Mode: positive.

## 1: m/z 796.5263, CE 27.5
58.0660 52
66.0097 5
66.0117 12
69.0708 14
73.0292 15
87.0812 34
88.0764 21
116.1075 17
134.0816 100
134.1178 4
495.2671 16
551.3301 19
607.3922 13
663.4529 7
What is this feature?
Tentative composition C42H80KNO8P+. This ion alone may not settle the call. The spectrum may be mixed. Observed at 10.9 min.
Fragment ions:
663.4529: C37H69KO5P+
607.3922: C33H61KO5P+
134.0816: C5H12NO3+
116.1075: C6H14NO+
88.0764: C4H10NO+
87.0812: C5H11O+
73.0292: C3H5O2+
69.0708: C5H9+
58.0660: C3H8N+

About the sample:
Sample origin: Homo sapiens
MS platform: Thermo Q Exactive Orbitrap
Preparation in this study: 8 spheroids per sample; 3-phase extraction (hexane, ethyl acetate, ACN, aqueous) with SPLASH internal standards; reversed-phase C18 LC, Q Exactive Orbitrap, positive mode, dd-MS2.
Run details: method: hexane phase; reversed phase C18; positive mode; strain: TERT-hWA; extract: hexane phase; time: day 0; material: Adipocyte spheroids; treatment: adipogenic differentiation cocktail
Dataset: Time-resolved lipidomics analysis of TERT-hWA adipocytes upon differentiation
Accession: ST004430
